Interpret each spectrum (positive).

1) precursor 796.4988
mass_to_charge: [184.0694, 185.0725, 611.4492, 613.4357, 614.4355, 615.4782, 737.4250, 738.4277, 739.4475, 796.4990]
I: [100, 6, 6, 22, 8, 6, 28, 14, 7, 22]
assignment: [null, null, null, null, null, null, "C38H67NaO10P+ loss of C3H9N", null, "C38H69NaO10P+ loss of C3H7N", "C41H76NNaO10P+ (precursor)"]
Which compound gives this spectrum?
Tentative composition C41H76NNaO10P+. This ion alone may not settle the call. (p = 0.60). Observed at 8.3 min.

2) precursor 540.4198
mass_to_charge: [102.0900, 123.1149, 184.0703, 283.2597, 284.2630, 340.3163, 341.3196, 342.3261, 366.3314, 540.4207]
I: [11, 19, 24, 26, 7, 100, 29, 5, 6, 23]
assignment: ["C5H12NO+", "C9H15+", null, "C18H35O2+", null, "C21H42NO2+", null, null, "C23H44NO2+", "C31H58NO6+ (precursor)"]
Annotation?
Ion C31H58NO6+, likely [M+H]+ of C31H57NO6; structure open. A better scan would help confirm this. (p = 0.75). Observed at 7.3 min.
Structure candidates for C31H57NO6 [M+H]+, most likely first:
  CCCCCCCCCCCCCCCC(=O)OCCN1C(C)(C)CC(OC(=O)CCC(=O)O)CC1(C)C (in silico), p=0.18
  something else, p=0.82

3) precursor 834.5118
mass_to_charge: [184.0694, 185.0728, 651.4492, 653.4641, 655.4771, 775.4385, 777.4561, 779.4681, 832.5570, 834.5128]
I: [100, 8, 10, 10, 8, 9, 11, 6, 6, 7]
assignment: [null, null, null, null, null, "C41H69NaO10P+ loss of C3H9N", "C41H71NaO10P+ loss of C3H7N", null, null, "C44H78NNaO10P+ (precursor)"]
Annotation?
Tentative composition C44H78NNaO10P+. (p = 0.58). Observed at 8.4 min.

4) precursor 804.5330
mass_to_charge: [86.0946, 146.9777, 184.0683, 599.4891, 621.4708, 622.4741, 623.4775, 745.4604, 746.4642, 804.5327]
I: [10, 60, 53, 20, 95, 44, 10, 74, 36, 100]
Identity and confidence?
Mass differences fit C3H9N to 745.4604. Small ions: 86.0946 C5H12N+. Observed at 9.0 min.

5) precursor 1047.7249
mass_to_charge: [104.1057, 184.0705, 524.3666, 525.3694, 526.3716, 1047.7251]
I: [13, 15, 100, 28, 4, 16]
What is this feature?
Composition C52H109N2O14P2+; not identified further. Much of the strong signal is not assigned to this ion. Observed at 7.1 min.

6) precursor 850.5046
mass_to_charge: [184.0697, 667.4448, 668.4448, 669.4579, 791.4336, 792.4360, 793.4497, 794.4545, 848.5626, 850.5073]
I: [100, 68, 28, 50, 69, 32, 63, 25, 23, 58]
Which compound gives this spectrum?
Mass differences fit C3H9N to 791.4336. Observed at 8.3 min.

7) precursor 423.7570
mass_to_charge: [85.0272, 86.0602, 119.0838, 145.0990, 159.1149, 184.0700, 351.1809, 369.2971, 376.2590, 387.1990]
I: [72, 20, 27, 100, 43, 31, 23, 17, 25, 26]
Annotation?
Small ions: 86.0602 C4H8NO+. Observed at 7.5 min.

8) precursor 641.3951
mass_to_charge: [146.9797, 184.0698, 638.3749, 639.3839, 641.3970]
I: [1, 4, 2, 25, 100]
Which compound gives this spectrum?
Tentative composition C36H58NaO8+. A better scan would help confirm this. Observed at 8.4 min.

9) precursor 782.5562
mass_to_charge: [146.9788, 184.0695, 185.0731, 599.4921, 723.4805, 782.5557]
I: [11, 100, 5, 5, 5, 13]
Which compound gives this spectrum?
Tentative composition C44H81NO8P+. Likely class: Glycerophospholipids. (p = 0.70). Observed at 8.3 min.

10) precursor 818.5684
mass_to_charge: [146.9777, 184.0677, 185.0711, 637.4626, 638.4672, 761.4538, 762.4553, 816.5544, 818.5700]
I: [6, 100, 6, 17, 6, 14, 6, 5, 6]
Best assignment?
Tentative composition C47H81NO8P+. A better scan would help confirm this. Much of the strong signal is not assigned to this ion. Observed at 9.2 min.

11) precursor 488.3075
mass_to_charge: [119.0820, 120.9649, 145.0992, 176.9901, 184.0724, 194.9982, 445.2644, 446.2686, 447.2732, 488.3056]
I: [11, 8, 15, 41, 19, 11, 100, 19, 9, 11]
assignment: [null, null, null, "C3H7NaO5P+", null, null, "C21H43NaO6P+ loss of C2H5N", null, null, "C23H48NNaO6P+ (precursor)"]
Annotation?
A weak lead: LPE O-18:1, C23H48NO6P, [M+Na]+. (p = 0.70). Observed at 7.2 min.

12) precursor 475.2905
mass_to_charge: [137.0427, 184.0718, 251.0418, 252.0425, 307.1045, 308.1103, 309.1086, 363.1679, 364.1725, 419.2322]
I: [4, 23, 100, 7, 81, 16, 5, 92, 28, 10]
assignment: [null, null, "C12H12O4P+", null, "C16H20O4P+", null, null, "C20H28O4P+", null, "C24H36O4P+ loss of C4H8"]
What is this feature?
[M+H]+ of C28H43O4P; best candidate, uncertain: bis(2,4-ditert-butylphenyl) hydrogen phosphate, CC(C)(C)c1ccc(OP(=O)(O)Oc2ccc(C(C)(C)C)cc2C(C)(C)C)c(C(C)(C)C)c1. Likely class: Organic phosphoric acids and derivatives. (p = 0.56). Observed at 7.9 min.
Structure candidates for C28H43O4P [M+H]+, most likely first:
  bis(2,4-ditert-butylphenyl) hydrogen phosphate, CC(C)(C)c1ccc(OP(=O)(O)Oc2ccc(C(C)(C)C)cc2C(C)(C)C)c(C(C)(C)C)c1, p=0.56
  something else, p=0.44

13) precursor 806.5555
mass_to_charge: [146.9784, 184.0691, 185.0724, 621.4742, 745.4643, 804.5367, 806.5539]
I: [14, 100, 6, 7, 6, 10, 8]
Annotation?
Composition C46H81NO8P+; not identified further. Observed at 8.5 min.

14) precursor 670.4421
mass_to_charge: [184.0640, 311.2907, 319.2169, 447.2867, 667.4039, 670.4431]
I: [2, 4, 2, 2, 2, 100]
assignment: [null, "C20H39O2+", null, null, null, "C36H65NO8P+ (precursor)"]
Identity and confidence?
Tentative composition C36H65NO8P+. A better scan would help confirm this. (p = 0.72). Observed at 8.8 min.

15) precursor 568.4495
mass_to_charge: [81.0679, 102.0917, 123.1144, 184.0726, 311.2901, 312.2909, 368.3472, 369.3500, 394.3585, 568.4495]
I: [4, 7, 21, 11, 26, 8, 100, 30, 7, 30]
assignment: ["C6H9+", "C5H12NO+", "C9H15+", null, "C20H39O2+", null, "C23H46NO2+", null, null, "C33H62NO6+ (precursor)"]
What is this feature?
Ion C33H62NO6+, likely [M+H]+ of C33H61NO6; structure open. A better scan would help confirm this. (p = 0.78). Observed at 8.0 min.
Structure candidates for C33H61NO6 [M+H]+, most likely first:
  CCCCCCCCCCCCCCCCCC(=O)OCCN1C(C)(C)CC(OC(=O)CCC(=O)O)CC1(C)C (in silico), p=0.16
  something else, p=0.84

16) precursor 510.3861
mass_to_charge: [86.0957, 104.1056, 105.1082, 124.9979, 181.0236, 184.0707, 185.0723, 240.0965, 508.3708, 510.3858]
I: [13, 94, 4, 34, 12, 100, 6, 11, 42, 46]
assignment: ["C5H12N+", "C5H14NO+", null, "C2H6O4P+", "C5H10O5P+", null, null, "C8H19NO5P+", null, "C26H57NO6P+ (precursor)"]
Identity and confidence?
Ion C26H57NO6P+, likely [M+H]+ of C26H56NO6P; structure open. Likely class: Glycerophospholipids. (p = 0.98). Observed at 7.2 min.

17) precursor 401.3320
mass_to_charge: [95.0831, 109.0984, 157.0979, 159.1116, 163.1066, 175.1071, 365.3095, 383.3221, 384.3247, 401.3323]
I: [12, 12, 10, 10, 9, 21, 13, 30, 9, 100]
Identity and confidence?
Mass differences fit H2O to 383.3221, 2 H2O to 365.3095. Candidate ion formulas, none certain: C22H45N2O4+ (score 0.33, explains 72%). Observed at 8.9 min.

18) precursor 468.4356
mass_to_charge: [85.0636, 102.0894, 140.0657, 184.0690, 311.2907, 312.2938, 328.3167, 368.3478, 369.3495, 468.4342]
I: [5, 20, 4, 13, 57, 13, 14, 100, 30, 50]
assignment: ["C5H9O+", "C5H12NO+", null, null, "C20H39O2+", null, "C20H42NO2+", "C23H46NO2+", null, "C29H58NO3+ (precursor)"]
What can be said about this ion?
Tentatively CCCCCCCCCCCCCCCCCC(=O)OCCN1C(C)(C)CC(O)CC1(C)C or a related isomer (C29H57NO3, [M+H]+). Likely class: Fatty Acyls. (p = 0.61). Observed at 7.8 min.
Structure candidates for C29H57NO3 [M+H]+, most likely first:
  CCCCCCCCCCCCCCCCCC(=O)OCCN1C(C)(C)CC(O)CC1(C)C, p=0.61
  something else, p=0.39

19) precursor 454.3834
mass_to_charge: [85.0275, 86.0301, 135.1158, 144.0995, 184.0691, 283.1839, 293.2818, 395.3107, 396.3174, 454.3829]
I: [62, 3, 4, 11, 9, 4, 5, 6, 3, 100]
assignment: ["C4H5O2+", null, "C10H15+", "C7H14NO2+", null, null, "C20H37O+", "C24H43O4+ loss of C3H9N", null, "C27H52NO4+ (precursor)"]
What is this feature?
A weak lead: CAR 20:1, C27H52NO4, [M]+. (p = 0.60). Observed at 7.6 min.

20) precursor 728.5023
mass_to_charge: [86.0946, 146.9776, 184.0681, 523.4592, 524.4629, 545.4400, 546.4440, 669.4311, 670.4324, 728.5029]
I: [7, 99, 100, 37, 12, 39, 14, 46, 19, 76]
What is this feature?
Mass differences fit C3H9N to 669.4311. Small ions: 86.0946 C5H12N+. Observed at 9.0 min.

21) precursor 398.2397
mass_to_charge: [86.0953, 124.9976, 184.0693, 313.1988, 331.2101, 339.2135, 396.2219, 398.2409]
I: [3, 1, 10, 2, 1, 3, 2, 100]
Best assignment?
Small ions: 86.0953 C5H12N+. Possible markers: 86.0953 (leucine or isoleucine immonium). Candidate ion formulas, none certain: C23H32N3O3+ (score 0.16, explains 100%). Observed at 7.5 min.

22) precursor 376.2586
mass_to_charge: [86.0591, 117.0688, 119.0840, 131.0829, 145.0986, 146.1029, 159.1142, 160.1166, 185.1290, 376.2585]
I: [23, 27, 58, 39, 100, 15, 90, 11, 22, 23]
assignment: ["C4H8NO+", "C9H9+", "C9H11+", "C10H11+", "C11H13+", null, "C12H15+", null, "C14H17+", "C26H34NO+ (precursor)"]
Annotation?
Ion C26H34NO+, likely [M+H]+ of C26H33NO; structure open. (p = 0.88). Observed at 7.5 min.

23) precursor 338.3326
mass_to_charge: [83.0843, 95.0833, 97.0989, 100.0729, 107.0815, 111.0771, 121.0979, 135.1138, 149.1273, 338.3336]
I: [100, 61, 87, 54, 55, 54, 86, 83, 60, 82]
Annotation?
Small ions: 97.0989 C7H13+, 83.0843 C6H11+. Observed at 9.2 min.

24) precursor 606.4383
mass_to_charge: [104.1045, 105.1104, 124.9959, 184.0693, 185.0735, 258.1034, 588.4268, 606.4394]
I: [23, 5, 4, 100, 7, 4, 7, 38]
assignment: ["C5H14NO+", null, null, null, null, null, null, "C32H65NO7P+ (precursor)"]
Annotation?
A weak lead: LPC 24:1, C32H64NO7P, [M+H]+. A better scan would help confirm this. (p = 0.64). Observed at 8.5 min.

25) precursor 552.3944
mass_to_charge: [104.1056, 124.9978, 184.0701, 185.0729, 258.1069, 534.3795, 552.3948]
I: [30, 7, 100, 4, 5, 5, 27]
assignment: ["C5H14NO+", "C2H6O4P+", null, null, "C8H21NO6P+", null, "C28H59NO7P+ (precursor)"]
Annotation?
Ion C28H59NO7P+, likely [M+H]+ of C28H58NO7P; structure open. (p = 0.97). Observed at 7.7 min.

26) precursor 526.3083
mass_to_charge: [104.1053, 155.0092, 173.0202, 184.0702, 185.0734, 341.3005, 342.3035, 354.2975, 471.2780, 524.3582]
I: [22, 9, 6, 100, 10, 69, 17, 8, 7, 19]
assignment: ["C5H14NO+", "C3H8O5P+", null, null, null, "C21H41O3+", null, "C21H40NO3+", null, null]
Annotation?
A weak lead: LPS 18:0, C24H48NO9P, [M+H]+. (p = 0.57). Observed at 7.3 min.

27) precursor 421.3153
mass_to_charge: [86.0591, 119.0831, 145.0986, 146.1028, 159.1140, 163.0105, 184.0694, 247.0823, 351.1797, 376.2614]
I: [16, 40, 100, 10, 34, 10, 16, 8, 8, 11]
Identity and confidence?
Small ions: 86.0591 C4H8NO+. Candidate ion formulas, none certain: C23H41N4O3+ (score 0.16, explains 69%). Observed at 7.5 min.

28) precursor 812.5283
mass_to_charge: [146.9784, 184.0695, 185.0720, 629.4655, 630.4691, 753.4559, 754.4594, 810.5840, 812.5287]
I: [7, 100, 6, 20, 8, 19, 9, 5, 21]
assignment: [null, null, null, null, null, "C39H71NaO10P+ loss of C3H9N", null, null, "C42H80NNaO10P+ (precursor)"]
Which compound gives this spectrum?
Tentative composition C42H80NNaO10P+. Likely class: Glycerophospholipids. (p = 0.62). Observed at 8.3 min.

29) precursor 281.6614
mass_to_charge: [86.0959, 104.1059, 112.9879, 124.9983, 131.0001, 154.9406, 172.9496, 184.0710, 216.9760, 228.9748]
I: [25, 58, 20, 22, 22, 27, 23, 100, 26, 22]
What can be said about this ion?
Likely inorganic or metal-containing ion. A better scan would help confirm this. (p = 0.70). Observed at 7.1 min.

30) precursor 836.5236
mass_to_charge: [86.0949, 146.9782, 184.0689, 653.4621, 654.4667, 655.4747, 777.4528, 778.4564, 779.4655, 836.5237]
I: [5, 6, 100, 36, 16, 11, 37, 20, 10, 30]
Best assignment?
Mass differences fit C3H9N to 777.4528. Small ions: 86.0949 C5H12N+. Observed at 8.7 min.

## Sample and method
Organism or sample type: Mus musculus
Acquired on: impact
Study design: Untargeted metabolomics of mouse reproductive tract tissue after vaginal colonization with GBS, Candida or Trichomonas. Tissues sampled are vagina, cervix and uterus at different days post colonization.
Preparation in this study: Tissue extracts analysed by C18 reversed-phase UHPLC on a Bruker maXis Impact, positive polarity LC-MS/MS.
Run details: material: uterus; method: C18 RP-UHPLC positive maXis Impact; treatment: Candida colonization
Keywords: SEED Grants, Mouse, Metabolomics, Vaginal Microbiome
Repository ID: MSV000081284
